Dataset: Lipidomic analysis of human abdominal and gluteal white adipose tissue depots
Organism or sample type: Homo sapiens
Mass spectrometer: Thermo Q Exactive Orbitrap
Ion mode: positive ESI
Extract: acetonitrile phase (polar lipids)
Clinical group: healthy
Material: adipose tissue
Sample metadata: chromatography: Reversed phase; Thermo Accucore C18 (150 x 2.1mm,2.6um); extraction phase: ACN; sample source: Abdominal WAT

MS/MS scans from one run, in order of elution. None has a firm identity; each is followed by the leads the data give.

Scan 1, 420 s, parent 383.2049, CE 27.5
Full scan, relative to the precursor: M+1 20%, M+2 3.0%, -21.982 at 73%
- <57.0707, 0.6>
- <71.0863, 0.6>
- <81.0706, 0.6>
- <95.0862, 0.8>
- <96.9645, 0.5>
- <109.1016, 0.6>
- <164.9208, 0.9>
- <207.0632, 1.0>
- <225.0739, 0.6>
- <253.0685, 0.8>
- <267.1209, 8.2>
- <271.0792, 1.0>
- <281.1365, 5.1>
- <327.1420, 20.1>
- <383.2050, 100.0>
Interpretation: Likely Tributyl citrate, CCCCOC(=O)CC(O)(CC(=O)OCCCC)C(=O)OCCCC (C18H32O7, [M+Na]+). Likely class: Carboxylic acids and derivatives. (p = 0.89).
Possible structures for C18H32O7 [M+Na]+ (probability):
- Tributyl citrate, CCCCOC(=O)CC(O)(CC(=O)OCCCC)C(=O)OCCCC, p=89%
- tris(2-methylpropyl) 2-hydroxypropane-1,2,3-tricarboxylate, CC(C)COC(=O)CC(O)(CC(=O)OCC(C)C)C(=O)OCC(C)C, p=6%
- none of these, p=5%
Peak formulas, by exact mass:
- 383.2050 C18H32NaO7+ (precursor)
- 327.1420 C14H24NaO7+ (loss of C4H8)
- 281.1365 C13H22NaO5+
- 271.0792 C10H16NaO7+
- 267.1209 C12H20NaO5+
- 253.0685 C10H14NaO6+
- 207.0632 C9H12NaO4+
- 95.0862 C7H11+

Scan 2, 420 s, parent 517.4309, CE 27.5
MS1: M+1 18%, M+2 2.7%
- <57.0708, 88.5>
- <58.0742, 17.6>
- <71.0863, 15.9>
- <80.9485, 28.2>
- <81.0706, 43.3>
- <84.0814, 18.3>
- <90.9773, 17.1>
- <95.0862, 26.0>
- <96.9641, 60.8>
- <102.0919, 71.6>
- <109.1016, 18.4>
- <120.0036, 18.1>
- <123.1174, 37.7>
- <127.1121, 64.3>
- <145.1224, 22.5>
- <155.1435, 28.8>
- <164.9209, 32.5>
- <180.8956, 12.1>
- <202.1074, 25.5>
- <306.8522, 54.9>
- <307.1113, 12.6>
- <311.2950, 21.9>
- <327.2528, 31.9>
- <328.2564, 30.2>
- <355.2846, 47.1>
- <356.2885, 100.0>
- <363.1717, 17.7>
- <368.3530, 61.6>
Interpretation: The ion is C29H58NO6+. Likely class: Glycerolipids. The selected precursor is its M+1 isotope peak. (p = 0.98)

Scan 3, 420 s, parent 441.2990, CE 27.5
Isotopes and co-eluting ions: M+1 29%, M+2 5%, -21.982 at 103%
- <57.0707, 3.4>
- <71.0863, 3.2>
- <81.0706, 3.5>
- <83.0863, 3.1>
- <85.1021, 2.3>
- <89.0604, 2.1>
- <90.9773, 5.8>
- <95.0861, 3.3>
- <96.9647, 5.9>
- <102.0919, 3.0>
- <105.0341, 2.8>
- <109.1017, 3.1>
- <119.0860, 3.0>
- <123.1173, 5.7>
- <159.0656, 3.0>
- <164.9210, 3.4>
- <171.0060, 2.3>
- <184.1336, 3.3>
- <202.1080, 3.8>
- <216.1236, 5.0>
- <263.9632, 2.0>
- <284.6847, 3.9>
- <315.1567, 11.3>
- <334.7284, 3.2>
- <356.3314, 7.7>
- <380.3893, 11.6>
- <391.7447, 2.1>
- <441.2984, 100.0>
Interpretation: The ion is C26H42NaO4+.

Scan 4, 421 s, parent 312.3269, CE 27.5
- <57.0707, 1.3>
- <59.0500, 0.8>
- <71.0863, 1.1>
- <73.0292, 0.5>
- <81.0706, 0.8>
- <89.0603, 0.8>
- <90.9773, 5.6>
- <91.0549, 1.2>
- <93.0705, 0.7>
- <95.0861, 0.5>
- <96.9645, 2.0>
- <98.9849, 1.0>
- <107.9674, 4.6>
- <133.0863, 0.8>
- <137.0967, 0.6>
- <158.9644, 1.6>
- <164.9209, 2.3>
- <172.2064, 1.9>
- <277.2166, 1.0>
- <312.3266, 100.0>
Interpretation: Low-mass fragments fit 172.2064 C11H26N+, 95.0861 C7H11+, 93.0705 C7H9+, 91.0549 C7H7+, 89.0603 C4H9O2+, 81.0706 C6H9+, 73.0292 C3H5O2+, 71.0863 C5H11+. Often a marker: 91.0549 (benzyl or tropylium); isomers are possible. The spectrum may be mixed.

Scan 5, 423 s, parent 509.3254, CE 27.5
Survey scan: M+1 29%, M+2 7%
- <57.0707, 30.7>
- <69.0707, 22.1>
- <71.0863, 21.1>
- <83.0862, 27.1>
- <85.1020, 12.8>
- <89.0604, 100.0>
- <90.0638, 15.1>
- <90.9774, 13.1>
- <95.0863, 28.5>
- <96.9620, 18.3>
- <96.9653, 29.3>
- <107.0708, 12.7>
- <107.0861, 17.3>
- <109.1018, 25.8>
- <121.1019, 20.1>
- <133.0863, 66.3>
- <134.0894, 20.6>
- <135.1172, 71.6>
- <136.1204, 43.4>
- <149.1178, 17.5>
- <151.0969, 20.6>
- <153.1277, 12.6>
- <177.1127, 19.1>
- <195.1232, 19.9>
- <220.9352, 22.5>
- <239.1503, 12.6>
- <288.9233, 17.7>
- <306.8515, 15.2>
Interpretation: Best ion formula, uncertain: C27H50KO6+.
Peak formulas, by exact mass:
- 239.1503 C10H23O6+
- 195.1232 C8H19O5+
- 153.1277 C10H17O+
- 151.0969 C6H15O4+
- 149.1178 C7H17O3+
- 135.1172 C10H15+
- 121.1019 C9H13+
- 109.1018 C8H13+
- 107.0861 C8H11+
- 107.0708 C4H11O3+
- 95.0863 C7H11+
- 85.1020 C6H13+
- 83.0862 C6H11+
- 71.0863 C5H11+
- 69.0707 C5H9+
- 57.0707 C4H9+

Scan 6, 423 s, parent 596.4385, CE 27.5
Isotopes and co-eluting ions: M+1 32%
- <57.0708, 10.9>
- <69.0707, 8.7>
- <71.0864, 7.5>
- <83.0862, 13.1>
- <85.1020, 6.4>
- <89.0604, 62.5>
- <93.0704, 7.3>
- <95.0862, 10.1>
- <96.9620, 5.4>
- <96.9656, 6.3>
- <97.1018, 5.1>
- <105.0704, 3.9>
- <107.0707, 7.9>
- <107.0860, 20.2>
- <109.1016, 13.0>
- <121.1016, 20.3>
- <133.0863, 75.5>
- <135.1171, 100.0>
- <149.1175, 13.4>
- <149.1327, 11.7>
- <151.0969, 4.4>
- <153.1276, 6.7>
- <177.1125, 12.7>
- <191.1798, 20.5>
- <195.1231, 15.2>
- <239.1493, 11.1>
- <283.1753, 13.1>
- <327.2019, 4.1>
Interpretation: Best ion formula, uncertain: C30H62NO10+. (p = 0.52).
Peak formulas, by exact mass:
- 327.2019 C14H31O8+
- 283.1753 C12H27O7+
- 239.1493 C10H23O6+
- 195.1231 C8H19O5+
- 191.1798 C14H23+
- 177.1125 C8H17O4+
- 153.1276 C10H17O+
- 151.0969 C6H15O4+
- 149.1327 C11H17+
- 149.1175 C7H17O3+
- 135.1171 C10H15+
- 133.0863 C6H13O3+
- 121.1016 C9H13+
- 109.1016 C8H13+
- 107.0860 C8H11+
- 107.0707 C4H11O3+
- 97.1018 C7H13+
- 95.0862 C7H11+
- 93.0704 C7H9+
- 89.0604 C4H9O2+
- 85.1020 C6H13+
- 83.0862 C6H11+
- 71.0864 C5H11+
- 69.0707 C5H9+
- 57.0708 C4H9+

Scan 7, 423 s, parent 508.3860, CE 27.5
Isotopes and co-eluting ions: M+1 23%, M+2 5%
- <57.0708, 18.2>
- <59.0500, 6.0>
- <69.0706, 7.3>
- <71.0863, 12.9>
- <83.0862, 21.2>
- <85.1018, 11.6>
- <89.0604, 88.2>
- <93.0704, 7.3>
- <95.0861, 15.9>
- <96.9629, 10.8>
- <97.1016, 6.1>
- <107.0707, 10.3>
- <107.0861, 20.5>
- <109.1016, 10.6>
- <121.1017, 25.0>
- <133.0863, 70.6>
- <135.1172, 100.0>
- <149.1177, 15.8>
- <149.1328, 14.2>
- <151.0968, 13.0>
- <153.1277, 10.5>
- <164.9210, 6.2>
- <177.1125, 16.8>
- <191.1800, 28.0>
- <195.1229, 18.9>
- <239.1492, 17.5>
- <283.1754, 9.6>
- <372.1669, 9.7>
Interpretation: Likely formula C26H50O8 ([M+NH4]+, ion C26H54NO8+). (p = 0.77).
Peak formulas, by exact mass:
- 283.1754 C12H27O7+
- 239.1492 C10H23O6+
- 195.1229 C8H19O5+
- 191.1800 C14H23+
- 177.1125 C8H17O4+
- 153.1277 C10H17O+
- 151.0968 C6H15O4+
- 149.1328 C11H17+
- 149.1177 C7H17O3+
- 135.1172 C10H15+
- 133.0863 C6H13O3+
- 121.1017 C9H13+
- 109.1016 C8H13+
- 107.0861 C8H11+
- 107.0707 C4H11O3+
- 97.1016 C7H13+
- 95.0861 C7H11+
- 93.0704 C7H9+
- 89.0604 C4H9O2+
- 85.1018 C6H13+
- 83.0862 C6H11+
- 71.0863 C5H11+
- 69.0706 C5H9+
- 59.0500 C3H7O+
- 57.0708 C4H9+

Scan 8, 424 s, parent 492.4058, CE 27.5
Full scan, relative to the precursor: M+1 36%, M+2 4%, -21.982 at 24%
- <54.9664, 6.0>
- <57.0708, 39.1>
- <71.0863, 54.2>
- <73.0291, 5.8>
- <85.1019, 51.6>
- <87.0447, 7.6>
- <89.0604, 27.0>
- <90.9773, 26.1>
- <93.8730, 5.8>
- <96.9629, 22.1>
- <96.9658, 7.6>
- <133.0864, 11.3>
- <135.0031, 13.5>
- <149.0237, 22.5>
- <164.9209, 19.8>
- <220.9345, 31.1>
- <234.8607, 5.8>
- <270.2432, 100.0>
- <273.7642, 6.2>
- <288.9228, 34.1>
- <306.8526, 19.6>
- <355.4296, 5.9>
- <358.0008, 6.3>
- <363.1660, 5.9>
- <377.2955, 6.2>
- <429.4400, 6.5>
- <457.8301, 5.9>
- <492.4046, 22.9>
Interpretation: Best ion formula, uncertain: C30H54NO4+. (p = 0.74).
Peak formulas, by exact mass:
- 492.4046 C30H54NO4+ (precursor)
- 270.2432 C16H32NO2+
- 149.0237 C8H5O3+
- 87.0447 C4H7O2+
- 85.1019 C6H13+
- 73.0291 C3H5O2+
- 71.0863 C5H11+
- 57.0708 C4H9+

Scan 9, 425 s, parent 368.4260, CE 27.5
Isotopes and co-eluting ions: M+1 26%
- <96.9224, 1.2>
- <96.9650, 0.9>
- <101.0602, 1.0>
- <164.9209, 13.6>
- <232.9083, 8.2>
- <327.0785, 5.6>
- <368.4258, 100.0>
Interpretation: Best ion formula, uncertain: C25H54N+.

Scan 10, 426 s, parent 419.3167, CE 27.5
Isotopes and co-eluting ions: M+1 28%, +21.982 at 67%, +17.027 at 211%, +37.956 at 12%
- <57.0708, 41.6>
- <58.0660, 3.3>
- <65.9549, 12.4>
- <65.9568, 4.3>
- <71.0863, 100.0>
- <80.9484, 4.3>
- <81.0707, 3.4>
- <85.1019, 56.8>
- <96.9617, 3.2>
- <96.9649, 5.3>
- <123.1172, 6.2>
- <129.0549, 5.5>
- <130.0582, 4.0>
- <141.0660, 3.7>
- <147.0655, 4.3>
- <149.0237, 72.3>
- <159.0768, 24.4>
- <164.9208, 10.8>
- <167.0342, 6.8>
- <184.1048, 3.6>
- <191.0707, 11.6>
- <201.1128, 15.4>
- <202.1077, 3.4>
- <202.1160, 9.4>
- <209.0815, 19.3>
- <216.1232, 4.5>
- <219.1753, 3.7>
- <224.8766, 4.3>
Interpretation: Low-mass fragments fit 159.0768 C6H11N2O3+, 129.0549 C6H9O3+, 123.1172 C9H15+, 85.1019 C6H13+.

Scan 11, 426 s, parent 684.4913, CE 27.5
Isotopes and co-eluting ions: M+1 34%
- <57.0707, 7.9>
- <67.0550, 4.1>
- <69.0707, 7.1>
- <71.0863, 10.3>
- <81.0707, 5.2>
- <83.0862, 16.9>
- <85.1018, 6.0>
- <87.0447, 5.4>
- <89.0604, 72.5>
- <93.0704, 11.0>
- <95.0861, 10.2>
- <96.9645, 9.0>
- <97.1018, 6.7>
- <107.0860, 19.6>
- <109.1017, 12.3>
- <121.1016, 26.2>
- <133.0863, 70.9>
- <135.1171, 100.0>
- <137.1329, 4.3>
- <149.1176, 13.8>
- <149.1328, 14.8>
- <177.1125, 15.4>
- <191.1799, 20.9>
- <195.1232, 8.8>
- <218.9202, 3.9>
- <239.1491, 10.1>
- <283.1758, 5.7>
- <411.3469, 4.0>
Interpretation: Best ion formula, uncertain: C34H70NO12+. (p = 0.70).
Possible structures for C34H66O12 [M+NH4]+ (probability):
- CC(C)CC(C)(C#CC(C)(CC(C)C)OCCOCCOCCOCCOCCO)OCCOCCOCCOCCOCCO, p=35%
- none of these, p=65%
Peak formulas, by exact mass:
- 283.1758 C12H27O7+
- 239.1491 C10H23O6+
- 195.1232 C8H19O5+
- 191.1799 C14H23+
- 177.1125 C8H17O4+
- 149.1328 C11H17+
- 149.1176 C7H17O3+
- 137.1329 C10H17+
- 135.1171 C10H15+
- 133.0863 C6H13O3+
- 121.1016 C9H13+
- 109.1017 C8H13+
- 107.0860 C8H11+
- 97.1018 C7H13+
- 95.0861 C7H11+
- 93.0704 C7H9+
- 89.0604 C4H9O2+
- 87.0447 C4H7O2+
- 85.1018 C6H13+
- 83.0862 C6H11+
- 81.0707 C6H9+
- 71.0863 C5H11+
- 69.0707 C5H9+
- 67.0550 C5H7+
- 57.0707 C4H9+

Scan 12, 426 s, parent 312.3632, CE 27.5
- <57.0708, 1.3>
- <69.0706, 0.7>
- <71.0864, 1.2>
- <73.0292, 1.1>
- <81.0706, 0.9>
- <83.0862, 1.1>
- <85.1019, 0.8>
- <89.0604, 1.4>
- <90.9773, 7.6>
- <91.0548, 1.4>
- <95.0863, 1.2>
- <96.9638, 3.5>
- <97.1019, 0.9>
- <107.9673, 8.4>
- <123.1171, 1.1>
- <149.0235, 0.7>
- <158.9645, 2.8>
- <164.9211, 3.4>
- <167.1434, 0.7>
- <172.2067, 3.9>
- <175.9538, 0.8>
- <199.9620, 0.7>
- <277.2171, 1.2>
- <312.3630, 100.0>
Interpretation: Best ion formula, uncertain: C21H46N+. This spectrum alone may not be enough to confirm it. The spectrum may be mixed.

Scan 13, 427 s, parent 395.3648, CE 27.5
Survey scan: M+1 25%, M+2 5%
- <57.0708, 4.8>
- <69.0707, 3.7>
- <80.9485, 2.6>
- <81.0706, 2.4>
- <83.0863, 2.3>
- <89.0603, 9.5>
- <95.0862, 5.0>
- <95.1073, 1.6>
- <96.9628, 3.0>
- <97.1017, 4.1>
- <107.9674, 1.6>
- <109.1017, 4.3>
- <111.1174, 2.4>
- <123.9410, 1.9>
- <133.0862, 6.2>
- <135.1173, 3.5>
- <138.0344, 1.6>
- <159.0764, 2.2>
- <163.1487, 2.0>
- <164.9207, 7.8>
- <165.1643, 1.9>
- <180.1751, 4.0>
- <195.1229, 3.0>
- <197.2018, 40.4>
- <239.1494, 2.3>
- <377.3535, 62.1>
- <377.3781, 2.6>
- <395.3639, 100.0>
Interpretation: Best ion formula, uncertain: C24H47N2O2+. (p = 0.78).
Possible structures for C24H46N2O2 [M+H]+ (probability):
- 1,14-diazacyclohexacosane-2,15-dione, O=C1CCCCCCCCCCCNC(=O)CCCCCCCCCCCN1, p=35%
- none of these, p=65%
Peak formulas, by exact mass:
- 395.3639 C24H47N2O2+ (precursor)
- 377.3535 C24H45N2O+ (loss of H2O)
- 197.2018 C12H25N2+
- 180.1751 C12H22N+
- 135.1173 C10H15+
- 109.1017 C8H13+
- 97.1017 C7H13+
- 95.0862 C7H11+
- 69.0707 C5H9+
- 57.0708 C4H9+

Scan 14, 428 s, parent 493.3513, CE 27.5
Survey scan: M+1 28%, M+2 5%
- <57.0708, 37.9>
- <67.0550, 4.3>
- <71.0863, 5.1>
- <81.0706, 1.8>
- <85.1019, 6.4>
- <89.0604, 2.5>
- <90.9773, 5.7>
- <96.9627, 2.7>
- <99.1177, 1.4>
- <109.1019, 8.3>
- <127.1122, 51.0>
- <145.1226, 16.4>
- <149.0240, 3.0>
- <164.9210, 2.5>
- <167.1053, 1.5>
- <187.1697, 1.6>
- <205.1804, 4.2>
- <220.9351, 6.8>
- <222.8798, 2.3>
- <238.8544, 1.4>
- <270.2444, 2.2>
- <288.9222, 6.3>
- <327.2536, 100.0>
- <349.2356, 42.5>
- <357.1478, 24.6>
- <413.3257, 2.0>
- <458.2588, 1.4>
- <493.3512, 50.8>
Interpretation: Best ion formula, uncertain: C27H50NaO6+.
Peak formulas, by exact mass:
- 493.3512 C27H50NaO6+ (precursor)
- 349.2356 C19H34NaO4+
- 327.2536 C19H35O4+
- 205.1804 C11H25O3+
- 145.1226 C8H17O2+
- 127.1122 C8H15O+
- 109.1019 C8H13+
- 85.1019 C6H13+
- 71.0863 C5H11+
- 67.0550 C5H7+
- 57.0708 C4H9+

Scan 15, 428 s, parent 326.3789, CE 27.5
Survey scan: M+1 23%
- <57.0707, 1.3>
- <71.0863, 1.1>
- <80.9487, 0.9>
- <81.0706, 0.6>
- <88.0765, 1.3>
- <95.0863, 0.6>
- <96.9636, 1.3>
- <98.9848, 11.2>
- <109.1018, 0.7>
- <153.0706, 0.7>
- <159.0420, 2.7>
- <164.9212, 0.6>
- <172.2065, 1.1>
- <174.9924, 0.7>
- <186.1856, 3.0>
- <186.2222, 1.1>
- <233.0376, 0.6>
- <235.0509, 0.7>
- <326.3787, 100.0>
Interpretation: Best ion formula, uncertain: C22H48N+.

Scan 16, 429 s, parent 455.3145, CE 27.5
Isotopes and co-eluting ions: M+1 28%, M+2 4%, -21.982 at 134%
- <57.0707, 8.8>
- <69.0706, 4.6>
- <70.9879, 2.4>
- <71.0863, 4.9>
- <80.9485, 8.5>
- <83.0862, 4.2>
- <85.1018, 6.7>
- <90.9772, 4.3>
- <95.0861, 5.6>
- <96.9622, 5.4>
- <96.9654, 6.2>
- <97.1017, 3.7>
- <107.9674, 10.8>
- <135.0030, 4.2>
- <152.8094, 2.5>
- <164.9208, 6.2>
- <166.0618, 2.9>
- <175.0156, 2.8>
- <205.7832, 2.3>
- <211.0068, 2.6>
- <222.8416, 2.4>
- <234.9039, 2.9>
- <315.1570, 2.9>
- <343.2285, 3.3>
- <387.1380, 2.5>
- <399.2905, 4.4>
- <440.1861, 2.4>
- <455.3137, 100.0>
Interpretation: Best ion formula, uncertain: C27H44NaO4+. A better scan would help confirm this.

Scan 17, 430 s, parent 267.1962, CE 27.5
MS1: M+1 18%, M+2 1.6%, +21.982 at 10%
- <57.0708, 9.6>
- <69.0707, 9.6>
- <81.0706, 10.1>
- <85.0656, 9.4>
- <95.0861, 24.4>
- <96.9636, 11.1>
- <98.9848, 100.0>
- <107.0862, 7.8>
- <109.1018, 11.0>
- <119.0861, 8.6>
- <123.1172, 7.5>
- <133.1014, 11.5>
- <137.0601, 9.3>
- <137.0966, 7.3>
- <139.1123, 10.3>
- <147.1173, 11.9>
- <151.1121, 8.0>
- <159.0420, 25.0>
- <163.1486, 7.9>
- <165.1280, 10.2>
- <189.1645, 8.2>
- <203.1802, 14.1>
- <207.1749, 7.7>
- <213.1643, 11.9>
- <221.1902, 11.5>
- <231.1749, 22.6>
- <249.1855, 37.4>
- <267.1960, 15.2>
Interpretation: The ion is C16H27O3+. (p = 0.96).
Peak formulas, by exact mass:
- 267.1960 C16H27O3+ (precursor)
- 249.1855 C16H25O2+ (loss of H2O)
- 231.1749 C16H23O+ (loss of 2 H2O)
- 221.1902 C15H25O+ (loss of CH2O2)
- 213.1643 C16H21+ (loss of 3 H2O)
- 207.1749 C14H23O+ (loss of C2H4O2)
- 203.1802 C15H23+ (loss of CH2O2 + H2O)
- 189.1645 C14H21+ (loss of C2H6O3)
- 165.1280 C11H17O+
- 163.1486 C12H19+
- 151.1121 C10H15O+
- 147.1173 C11H15+
- 139.1123 C9H15O+
- 137.0966 C9H13O+
- 137.0601 C8H9O2+
- 133.1014 C10H13+
- 123.1172 C9H15+
- 119.0861 C9H11+
- 109.1018 C8H13+
- 107.0862 C8H11+
- 95.0861 C7H11+
- 85.0656 C5H9O+
- 81.0706 C6H9+
- 69.0707 C5H9+
- 57.0708 C4H9+

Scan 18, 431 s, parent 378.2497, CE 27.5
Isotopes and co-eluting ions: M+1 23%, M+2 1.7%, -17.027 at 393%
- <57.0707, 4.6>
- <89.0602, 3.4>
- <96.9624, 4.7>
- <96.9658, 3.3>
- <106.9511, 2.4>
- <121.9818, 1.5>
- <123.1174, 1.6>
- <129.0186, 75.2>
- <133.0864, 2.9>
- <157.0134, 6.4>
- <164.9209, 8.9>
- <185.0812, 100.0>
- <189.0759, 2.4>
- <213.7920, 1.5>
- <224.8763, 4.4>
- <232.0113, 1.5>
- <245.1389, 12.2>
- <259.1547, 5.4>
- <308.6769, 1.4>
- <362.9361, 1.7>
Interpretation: Likely Tributyl citrate, CCCCOC(=O)CC(O)(CC(=O)OCCCC)C(=O)OCCCC (C18H32O7, [M+NH4]+). Likely class: Carboxylic acids and derivatives. (p = 0.73).
Possible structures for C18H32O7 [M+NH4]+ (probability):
- Tributyl citrate, CCCCOC(=O)CC(O)(CC(=O)OCCCC)C(=O)OCCCC, p=73%
- tris(2-methylpropyl) 2-hydroxypropane-1,2,3-tricarboxylate, CC(C)COC(=O)CC(O)(CC(=O)OCC(C)C)C(=O)OCC(C)C, p=5%
- dibutyl 2-(1-butylperoxyethenyl)-2-hydroxybutanedioate, C=C(OOCCCC)C(O)(CC(=O)OCCCC)C(=O)OCCCC, p=3%
- none of these, p=19%
Peak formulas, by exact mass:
- 259.1547 C13H23O5+
- 245.1389 C12H21O5+ from *C(O)(CC(=O)OCCCC)C(=O)OCCCC
- 185.0812 C9H13O4+
- 157.0134 C6H5O5+
- 129.0186 C5H5O4+
- 57.0707 C4H9+ from *CCCC

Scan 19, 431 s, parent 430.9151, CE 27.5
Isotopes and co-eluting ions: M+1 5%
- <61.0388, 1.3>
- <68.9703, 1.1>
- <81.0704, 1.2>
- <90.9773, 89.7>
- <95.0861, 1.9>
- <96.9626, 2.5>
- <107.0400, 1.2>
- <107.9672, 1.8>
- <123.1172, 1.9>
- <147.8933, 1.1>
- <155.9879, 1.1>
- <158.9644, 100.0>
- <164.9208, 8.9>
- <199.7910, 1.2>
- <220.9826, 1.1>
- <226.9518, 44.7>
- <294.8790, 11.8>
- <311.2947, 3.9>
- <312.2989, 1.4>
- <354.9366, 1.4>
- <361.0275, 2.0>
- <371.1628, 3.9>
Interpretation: Probably not a sample metabolite as such: salt cluster ion, C6H6O12Na7+. (p = 0.84)
